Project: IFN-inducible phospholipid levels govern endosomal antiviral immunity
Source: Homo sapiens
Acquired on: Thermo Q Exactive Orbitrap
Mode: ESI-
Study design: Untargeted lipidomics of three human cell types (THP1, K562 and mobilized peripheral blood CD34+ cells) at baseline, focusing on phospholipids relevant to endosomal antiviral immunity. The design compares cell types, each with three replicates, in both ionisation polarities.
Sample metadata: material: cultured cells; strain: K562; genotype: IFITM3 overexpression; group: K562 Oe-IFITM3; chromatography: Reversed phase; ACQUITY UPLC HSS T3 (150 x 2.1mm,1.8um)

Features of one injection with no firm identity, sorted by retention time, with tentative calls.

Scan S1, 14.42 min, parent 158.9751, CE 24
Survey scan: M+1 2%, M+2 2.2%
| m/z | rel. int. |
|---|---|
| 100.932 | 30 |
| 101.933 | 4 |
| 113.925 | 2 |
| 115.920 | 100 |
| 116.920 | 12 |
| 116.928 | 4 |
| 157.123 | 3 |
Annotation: Likely inorganic or metal-containing ion.

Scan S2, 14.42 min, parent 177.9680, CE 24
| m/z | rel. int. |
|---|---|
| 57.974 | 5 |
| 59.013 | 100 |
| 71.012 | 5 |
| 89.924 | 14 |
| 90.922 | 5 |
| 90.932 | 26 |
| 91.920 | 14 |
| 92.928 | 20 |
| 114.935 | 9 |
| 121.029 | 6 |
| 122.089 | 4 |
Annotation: Likely inorganic or metal-containing ion.

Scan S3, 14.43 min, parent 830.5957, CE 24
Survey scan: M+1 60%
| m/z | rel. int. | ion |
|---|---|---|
| 89.948 | 19 |  |
| 92.073 | 31 | C3H10NO2- |
| 102.129 | 16 | C6H16N- |
| 118.013 | 19 |  |
| 149.149 | 18 |  |
| 189.195 | 18 |  |
| 279.232 | 46 | C18H31O2- |
| 281.249 | 100 | C18H33O2- |
| 283.267 | 23 | C18H35O2- |
| 383.122 | 21 |  |
| 480.835 | 20 |  |
| 528.123 | 19 |  |
| 532.316 | 18 |  |
| 599.627 | 20 |  |
Annotation: Probably PC 36:2, C44H84NO8P, as [M+HCOO]-. This scan alone may not settle the call.

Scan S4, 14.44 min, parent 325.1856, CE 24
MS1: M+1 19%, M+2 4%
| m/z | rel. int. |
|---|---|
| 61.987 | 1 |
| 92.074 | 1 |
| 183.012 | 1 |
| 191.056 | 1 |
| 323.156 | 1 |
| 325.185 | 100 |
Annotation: Tentative composition C18H29O3S-.

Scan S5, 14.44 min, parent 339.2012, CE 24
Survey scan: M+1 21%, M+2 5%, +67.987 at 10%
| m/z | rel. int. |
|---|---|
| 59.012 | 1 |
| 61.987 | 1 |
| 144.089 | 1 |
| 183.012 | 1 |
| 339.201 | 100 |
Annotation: Tentative composition C19H31O3S-. This scan alone may not settle the call.

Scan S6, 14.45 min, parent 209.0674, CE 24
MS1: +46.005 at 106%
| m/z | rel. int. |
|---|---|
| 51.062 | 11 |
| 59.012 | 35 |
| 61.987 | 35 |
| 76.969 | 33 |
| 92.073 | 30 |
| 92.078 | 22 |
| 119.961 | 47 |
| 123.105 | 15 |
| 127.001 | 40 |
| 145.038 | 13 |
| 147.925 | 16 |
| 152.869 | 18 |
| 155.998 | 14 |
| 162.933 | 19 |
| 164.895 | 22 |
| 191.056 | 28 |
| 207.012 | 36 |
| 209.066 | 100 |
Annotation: Mass differences fit H2O to 191.056.

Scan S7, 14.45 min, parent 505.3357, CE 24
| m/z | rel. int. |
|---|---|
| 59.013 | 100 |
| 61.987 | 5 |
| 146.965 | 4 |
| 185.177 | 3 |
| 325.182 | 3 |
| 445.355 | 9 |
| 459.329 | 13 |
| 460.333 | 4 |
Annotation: Unassigned. The spectrum may be mixed.

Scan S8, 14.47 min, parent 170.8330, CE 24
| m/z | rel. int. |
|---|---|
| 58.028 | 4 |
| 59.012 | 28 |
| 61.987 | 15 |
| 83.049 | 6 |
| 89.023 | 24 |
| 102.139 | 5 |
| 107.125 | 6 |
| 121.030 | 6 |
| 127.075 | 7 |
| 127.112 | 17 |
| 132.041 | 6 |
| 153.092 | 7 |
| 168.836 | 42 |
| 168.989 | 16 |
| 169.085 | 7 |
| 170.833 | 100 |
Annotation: Unassigned. The spectrum may be mixed.

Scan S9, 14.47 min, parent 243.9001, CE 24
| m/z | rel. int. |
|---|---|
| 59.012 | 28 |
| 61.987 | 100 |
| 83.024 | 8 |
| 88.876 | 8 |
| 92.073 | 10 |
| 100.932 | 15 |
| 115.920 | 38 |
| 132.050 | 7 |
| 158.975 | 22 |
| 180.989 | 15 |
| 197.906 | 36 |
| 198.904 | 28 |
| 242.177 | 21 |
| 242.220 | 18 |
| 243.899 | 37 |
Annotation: Likely inorganic or metal-containing ion.

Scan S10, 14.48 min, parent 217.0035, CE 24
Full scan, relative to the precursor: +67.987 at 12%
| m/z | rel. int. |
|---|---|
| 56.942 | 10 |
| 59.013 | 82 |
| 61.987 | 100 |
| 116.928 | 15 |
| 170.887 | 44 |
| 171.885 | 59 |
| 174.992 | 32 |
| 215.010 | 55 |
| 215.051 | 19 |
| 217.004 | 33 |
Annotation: Mass differences fit C2H2O to 174.992.

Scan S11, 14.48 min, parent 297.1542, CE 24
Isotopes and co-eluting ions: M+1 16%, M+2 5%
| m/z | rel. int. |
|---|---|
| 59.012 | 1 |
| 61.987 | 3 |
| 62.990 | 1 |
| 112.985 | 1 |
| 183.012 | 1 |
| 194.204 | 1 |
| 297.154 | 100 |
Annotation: Composition C16H25O3S-; not identified further. This scan alone may not settle the call.

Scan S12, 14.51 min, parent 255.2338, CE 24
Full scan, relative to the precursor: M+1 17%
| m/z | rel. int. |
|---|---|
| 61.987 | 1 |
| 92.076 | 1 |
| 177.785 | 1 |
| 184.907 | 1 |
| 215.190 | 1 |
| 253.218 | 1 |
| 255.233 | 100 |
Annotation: Tentative composition C16H31O2-.

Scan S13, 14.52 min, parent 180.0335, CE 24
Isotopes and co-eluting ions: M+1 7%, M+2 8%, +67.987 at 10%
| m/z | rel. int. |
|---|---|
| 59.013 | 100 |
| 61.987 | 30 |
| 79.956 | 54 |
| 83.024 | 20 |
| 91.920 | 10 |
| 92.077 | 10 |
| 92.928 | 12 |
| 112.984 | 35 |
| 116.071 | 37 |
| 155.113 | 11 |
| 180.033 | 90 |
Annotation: Candidate ion formulas, none certain: C5H10NO4S- (score 0.79, explains 55%). Under C5H10NO4S-: peaks explained: 116.071 C5H10NO2-, 59.013 C2H3O2-.

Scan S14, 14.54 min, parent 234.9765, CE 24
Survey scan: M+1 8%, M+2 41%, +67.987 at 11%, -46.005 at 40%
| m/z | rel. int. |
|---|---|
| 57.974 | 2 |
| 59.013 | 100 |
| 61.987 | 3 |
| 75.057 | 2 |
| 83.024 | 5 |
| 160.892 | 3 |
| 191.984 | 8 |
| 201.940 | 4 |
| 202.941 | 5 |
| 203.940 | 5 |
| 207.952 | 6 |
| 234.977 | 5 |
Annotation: Candidate ion formulas, none certain: C6H4ClN2O6- (score 0.79, explains 61%). Under C6H4ClN2O6-: main product ions: 83.024 C3H3N2O-, 59.013 C2H3O2-.

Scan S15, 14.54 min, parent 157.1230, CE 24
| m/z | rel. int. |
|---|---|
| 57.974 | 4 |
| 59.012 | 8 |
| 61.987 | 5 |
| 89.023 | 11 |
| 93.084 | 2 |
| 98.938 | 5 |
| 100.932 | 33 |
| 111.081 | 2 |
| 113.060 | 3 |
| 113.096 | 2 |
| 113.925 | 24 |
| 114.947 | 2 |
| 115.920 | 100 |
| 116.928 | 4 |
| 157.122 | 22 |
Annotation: Tentative composition C9H17O2-. Some main peaks are unassigned, so the spectrum may be mixed. The spectrum may be mixed.

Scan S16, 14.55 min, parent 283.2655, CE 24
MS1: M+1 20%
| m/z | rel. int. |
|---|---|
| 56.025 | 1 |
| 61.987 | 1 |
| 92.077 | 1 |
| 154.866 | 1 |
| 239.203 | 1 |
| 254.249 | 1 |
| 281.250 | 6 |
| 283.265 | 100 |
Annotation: Composition C18H35O2-; not identified further.

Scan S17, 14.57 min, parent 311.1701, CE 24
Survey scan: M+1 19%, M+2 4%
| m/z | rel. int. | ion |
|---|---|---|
| 59.012 | 1 | C2H3O2- |
| 61.987 | 1 |  |
| 183.012 | 1 | C8H7O3S- |
| 309.179 | 1 |  |
| 311.170 | 100 | C17H27O3S- precursor |
Annotation: Tentative composition C17H27O3S-. This scan alone may not settle the call.

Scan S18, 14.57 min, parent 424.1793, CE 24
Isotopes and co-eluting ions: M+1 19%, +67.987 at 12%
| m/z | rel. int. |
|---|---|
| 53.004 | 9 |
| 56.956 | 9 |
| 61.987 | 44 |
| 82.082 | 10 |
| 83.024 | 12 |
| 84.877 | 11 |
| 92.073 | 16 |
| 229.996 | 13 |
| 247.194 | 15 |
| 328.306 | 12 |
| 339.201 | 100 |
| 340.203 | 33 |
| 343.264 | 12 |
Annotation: Unassigned.

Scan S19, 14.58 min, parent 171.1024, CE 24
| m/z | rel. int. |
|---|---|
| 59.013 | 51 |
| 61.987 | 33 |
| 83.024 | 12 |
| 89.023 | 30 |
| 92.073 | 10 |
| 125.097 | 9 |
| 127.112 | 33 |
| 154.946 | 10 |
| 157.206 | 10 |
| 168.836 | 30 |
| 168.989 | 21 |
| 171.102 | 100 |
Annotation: No annotation. The spectrum may be mixed.
